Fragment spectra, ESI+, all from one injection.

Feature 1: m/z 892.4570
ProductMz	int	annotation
531.2574	100
284.1392	38	C16H18N3O2+
532.2621	35
892.4565	33	C44H62N9O11+ precursor
694.3197	31
248.1251	23	C10H14N7O+
385.1879	23
256.1464	16	C17H20O2+•
199.1444	14	C10H19N2O2+
513.2516	13	C18H37N6O11+
746.3872	12
695.3204	11
533.2585	9
386.1917	9
159.0927	7
434.2065	7	C25H28N3O4+
367.1717	7
136.0764	6	C8H10NO+
548.2545	6
147.0751	5
285.1408	5
514.2468	5	C17H36N7O11+
447.2038	5
645.3404	5
233.1299	5
171.1513	5
230.1129	4	C9H16N3O4+
617.3408	4
249.1310	4
459.2560	4
ID: Likely CC(C)C(N)C(=O)NC(C(=O)NC(Cc1ccc(O)cc1)C(=O)N1CCCC1C(=O)NC(Cc1c[nH]c2ccccc12)C(=O)NC(C(=O)NC(CCC(N)=O)C(=O)O)C(C)O)C(C)C or a close isomer (C44H61N9O11, [M+H]+). Class: Polypeptides. tR 218 s.
Structure candidates for C44H61N9O11 [M+H]+, most likely first: CC(C)C(N)C(=O)NC(C(=O)NC(Cc1ccc(O)cc1)C(=O)N1CCCC1C(=O)NC(Cc1c[nH]c2ccccc12)C(=O)NC(C(=O)NC(CCC(N)=O)C(=O)O)C(C)O)C(C)C, p=76%; not listed, p=24%

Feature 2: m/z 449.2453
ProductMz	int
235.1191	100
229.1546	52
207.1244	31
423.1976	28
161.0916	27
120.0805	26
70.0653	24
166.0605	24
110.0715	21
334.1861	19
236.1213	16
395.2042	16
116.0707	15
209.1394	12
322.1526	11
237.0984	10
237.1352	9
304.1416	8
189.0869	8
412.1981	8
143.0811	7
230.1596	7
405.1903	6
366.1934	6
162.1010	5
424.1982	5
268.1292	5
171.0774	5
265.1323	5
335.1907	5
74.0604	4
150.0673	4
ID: Likely magnesium adduct ion: MgC17H37N4O8+. tR 218 s.

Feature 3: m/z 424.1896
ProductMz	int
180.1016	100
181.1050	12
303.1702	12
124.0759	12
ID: Formula candidates: C20H30N3O5S+, score 0.10. Low-mass fragments fit 124.0759 C7H10NO+. tR 222 s.

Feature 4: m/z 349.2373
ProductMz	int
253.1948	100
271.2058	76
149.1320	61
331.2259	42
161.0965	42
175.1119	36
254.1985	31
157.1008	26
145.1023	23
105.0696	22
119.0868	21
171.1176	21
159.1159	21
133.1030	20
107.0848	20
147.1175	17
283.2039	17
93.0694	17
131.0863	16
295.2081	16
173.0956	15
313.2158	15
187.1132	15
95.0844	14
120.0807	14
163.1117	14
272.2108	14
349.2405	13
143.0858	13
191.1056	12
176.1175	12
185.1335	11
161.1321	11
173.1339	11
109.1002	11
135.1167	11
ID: Formula candidates: C21H33O4+, score 0.94. The first would be C21H32O4 as [M+H]+. Under C21H33O4+: main product ions: 331.2259 C21H31O3+, 313.2158 C21H29O2+, 271.2058 C19H27O+, 253.1948 C19H25+, 175.1119 C12H15O+, 173.0956 C12H13O+, 171.1176 C13H15+, 163.1117 C11H15O+, 161.1321 C12H17+, 161.0965 C11H13O+, 159.1159 C12H15+, 157.1008 C12H13+, 149.1320 C11H17+, 147.1175 C11H15+, 143.0858 C11H11+, 135.1167 C10H15+, 131.0863 C10H11+, 109.1002 C8H13+, 107.0848 C8H11+, 105.0696 C8H9+, 93.0694 C7H9+. Losses from the precursor: H2O to 331.2259, 2 H2O to 313.2158. tR 232 s.

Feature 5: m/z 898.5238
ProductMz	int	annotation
540.3402	100
898.5225	37	C41H72N9O13+ precursor
541.3422	30
767.4260	13
627.3636	8	C35H51N2O8+
296.1633	8
749.4269	7	C33H61N6O13+ loss of C8H11N3
456.2457	7
768.4290	7
542.3449	6
ID: Best ion formula, uncertain: C41H72N9O13+. tR 224 s.

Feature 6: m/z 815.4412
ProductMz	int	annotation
554.3282	100
537.3027	95
285.1562	87
815.4423	77	C38H59N10O10+ precursor
262.1181	77	C13H16N3O3+
509.3076	66
526.3355	66
424.2202	57
438.2356	57
740.4115	55	C36H54N9O8+ loss of C2H5NO2
455.2609	54
342.1781	46
441.2473	43
538.3024	42
172.0709	38	C6H10N3O3+
271.1418	37	C12H15N8+
159.0911	37	C10H11N2+
239.1755	36	C13H23N2O2+
171.1136	34	C8H15N2O2+
384.2276	34	C22H30N3O3+
270.1827	32
325.1521	32	C15H17N8O+
245.0932	31
712.4136	31	C35H54N9O7+ loss of C3H5NO3
396.2234	28
741.4085	27
339.2045	27	C17H23N8+
527.3391	26
410.2414	25	C20H28N9O+
86.0966	25	C5H12N+
427.2682	25
723.3812	25	C36H51N8O8+ loss of C2H8N2O2
555.3322	25
452.2894	24
510.3128	24
211.1817	22
ID: Ion C38H59N10O10+, likely [M+H]+ of C38H58N10O10; structure open. Class: Polypeptides. tR 238 s.

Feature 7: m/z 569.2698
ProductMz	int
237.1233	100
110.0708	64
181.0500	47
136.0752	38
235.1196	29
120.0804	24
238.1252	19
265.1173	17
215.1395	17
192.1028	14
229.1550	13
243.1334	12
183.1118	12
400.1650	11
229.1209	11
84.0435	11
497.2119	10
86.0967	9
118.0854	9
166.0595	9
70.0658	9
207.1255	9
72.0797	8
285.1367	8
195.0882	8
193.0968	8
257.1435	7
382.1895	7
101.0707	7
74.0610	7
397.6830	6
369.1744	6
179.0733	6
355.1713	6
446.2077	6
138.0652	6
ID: Low-mass fragments fit 120.0804 C8H10N+, 110.0708 C5H8N3+, 101.0707 C4H9N2O+, 86.0967 C5H12N+. Commonly read as 120.0804 (phenylalanine immonium), 110.0708 (histidine immonium), though other structures fit. tR 222 s.

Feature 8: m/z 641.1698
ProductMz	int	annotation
181.0496	100	C9H9O4+
209.0810	23	C11H13O4+
167.0694	19	C9H11O3+
182.0536	7
210.0850	4
207.0633	4
ID: Best ion formula, uncertain: C28H33O17+. tR 225 s.

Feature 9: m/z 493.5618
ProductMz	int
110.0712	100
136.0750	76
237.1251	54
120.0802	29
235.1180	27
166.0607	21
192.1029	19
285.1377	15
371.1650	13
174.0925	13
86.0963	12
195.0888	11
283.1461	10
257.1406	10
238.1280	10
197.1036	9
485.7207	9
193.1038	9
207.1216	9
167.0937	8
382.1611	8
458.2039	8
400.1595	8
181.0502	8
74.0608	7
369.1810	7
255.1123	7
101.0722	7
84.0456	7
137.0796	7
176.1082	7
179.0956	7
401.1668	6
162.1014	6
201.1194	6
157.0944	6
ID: Low-mass fragments fit 120.0802 C8H10N+, 110.0712 C5H8N3+, 86.0963 C5H12N+. Commonly read as 120.0802 (phenylalanine immonium), 110.0712 (histidine immonium), though other structures fit. tR 215 s.

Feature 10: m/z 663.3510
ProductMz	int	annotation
302.1498	100	C16H20N3O3+
465.2134	18	C25H29N4O5+ loss of C10H18N2O2
303.1537	17
199.1433	14	C10H19N2O2+
136.0760	14	C8H10NO+
171.1493	11	C9H19N2O+
205.0973	9	C11H13N2O2+
188.0697	6	C11H10NO2+
261.1251	6
233.1282	5	C13H17N2O2+
466.2160	5
70.0661	5	C4H8N+
ID: Likely Tynorphin, CC(C)C(N)C(=O)NC(C(=O)NC(Cc1ccc(O)cc1)C(=O)N1CCCC1C(=O)NC(Cc1c[nH]c2ccccc12)C(=O)O)C(C)C or a close isomer (C35H46N6O7, [M+H]+). Class: Polypeptides. tR 228 s.
Structure candidates for C35H46N6O7 [M+H]+, most likely first: Tynorphin, CC(C)C(N)C(=O)NC(C(=O)NC(Cc1ccc(O)cc1)C(=O)N1CCCC1C(=O)NC(Cc1c[nH]c2ccccc12)C(=O)O)C(C)C, p=76%; not listed, p=24%

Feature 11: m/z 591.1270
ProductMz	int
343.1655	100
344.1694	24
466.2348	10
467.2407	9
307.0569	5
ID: The ion is C32H24NaO10+. This scan alone may not settle the call. Much of the strong signal is not assigned to this ion. tR 248 s.

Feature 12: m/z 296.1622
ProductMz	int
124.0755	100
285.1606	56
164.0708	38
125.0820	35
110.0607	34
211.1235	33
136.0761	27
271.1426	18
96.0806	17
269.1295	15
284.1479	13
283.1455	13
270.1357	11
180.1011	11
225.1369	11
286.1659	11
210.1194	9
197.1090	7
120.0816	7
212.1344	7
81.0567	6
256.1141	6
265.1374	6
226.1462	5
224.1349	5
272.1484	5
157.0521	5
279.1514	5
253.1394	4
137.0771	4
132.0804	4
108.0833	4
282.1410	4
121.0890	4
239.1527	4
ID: Low-mass fragments fit 136.0761 C8H10NO+, 125.0820 C5H9N4+, 124.0755 C7H10NO+, 96.0806 C6H10N+. Commonly read as 136.0761 (tyrosine immonium), though other structures fit. tR 252 s.

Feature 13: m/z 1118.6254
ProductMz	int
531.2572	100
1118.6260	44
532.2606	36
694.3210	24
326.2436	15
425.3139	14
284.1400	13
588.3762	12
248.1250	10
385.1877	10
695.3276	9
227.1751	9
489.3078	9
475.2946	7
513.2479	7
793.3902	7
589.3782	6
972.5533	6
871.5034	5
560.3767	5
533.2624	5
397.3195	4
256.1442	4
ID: Best ion formula, uncertain: C56H84N11O13+. Much of the strong signal is not assigned to this ion. tR 253 s.

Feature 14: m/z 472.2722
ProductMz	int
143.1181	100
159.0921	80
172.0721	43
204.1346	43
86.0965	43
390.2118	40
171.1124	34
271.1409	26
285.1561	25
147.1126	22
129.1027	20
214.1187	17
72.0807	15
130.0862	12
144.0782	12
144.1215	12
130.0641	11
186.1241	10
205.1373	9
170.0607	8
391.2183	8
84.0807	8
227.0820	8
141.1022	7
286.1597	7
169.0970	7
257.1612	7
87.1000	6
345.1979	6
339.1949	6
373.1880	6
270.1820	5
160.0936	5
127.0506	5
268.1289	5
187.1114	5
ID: Low-mass fragments fit 171.1124 C8H15N2O2+, 169.0970 C8H13N2O2+, 159.0921 C10H11N2+, 147.1126 C6H15N2O2+, 143.1181 C7H15N2O+, 141.1022 C7H13N2O+, 130.0862 C6H12NO2+, 129.1027 C6H13N2O+, 127.0506 C5H7N2O2+, 86.0965 C5H12N+, 84.0807 C5H10N+, 72.0807 C4H10N+. Commonly read as 159.0921 (tryptophan immonium), 86.0965 (leucine or isoleucine immonium), though other structures fit. tR 217 s.

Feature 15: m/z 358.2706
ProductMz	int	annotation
86.0968	100	C5H12N+
199.1809	44	C11H23N2O+ loss of C7H13NO3
245.1871	16
206.1168	11
181.0470	9
227.1754	9	C12H23N2O2+ loss of C6H13NO2
130.0675	9
200.1858	8
245.0654	7
235.1448	6
124.0766	5	C7H10NO+
207.0664	5
147.0806	5	C10H11O+
131.0814	4	C5H11N2O2+
337.1183	4
87.0987	4
119.0856	4	C9H11+
120.0818	4
218.1197	4
ID: Tentatively Leu-Leu-Ile, CCC(C)C(NC(=O)C(CC(C)C)NC(=O)C(N)CC(C)C)C(=O)O or a related isomer (C18H35N3O4, [M+H]+). This scan alone may not settle the call. tR 220 s.
Structure candidates for C18H35N3O4 [M+H]+, most likely first: Leu-leu-leu, CC(C)CC(N)C(=O)NC(CC(C)C)C(=O)NC(CC(C)C)C(=O)O, p=12%; Leu-Leu-Ile, CCC(C)C(NC(=O)C(CC(C)C)NC(=O)C(N)CC(C)C)C(=O)O, p=3%; Ile-Ile-Ile, CCC(C)C(N)C(=O)NC(C(=O)NC(C(=O)O)C(C)CC)C(C)CC, p=3%; not listed, p=82%

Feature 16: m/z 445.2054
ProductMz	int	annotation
445.2040	100	C19H34NaO10+ precursor
333.0802	41	C11H18NaO10+ loss of C8H16
334.0844	8
335.0947	4	C11H20NaO10+ loss of C8H14
313.1649	3	C16H25O6+ loss of C3H9NaO4
302.1395	2
347.1359	2
ID: Ion C19H34NaO10+, likely [M+Na]+ of C19H34O10; structure open. This scan alone may not settle the call. tR 234 s.
Structure candidates for C19H34O10 [M+Na]+, most likely first: 1-Octen-3-yl primeveroside, C=CC(CCCCC)OC1OC(COC2OCC(O)C(O)C2O)C(O)C(O)C1O, p=25%; not listed, p=75%

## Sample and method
Organism: Acinonyx jubatus
Mass spectrometer: maXis
Material: feces
Health: healthy
Dataset: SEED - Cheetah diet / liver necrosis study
Tags: cheetah, liver, diet, food, fecal
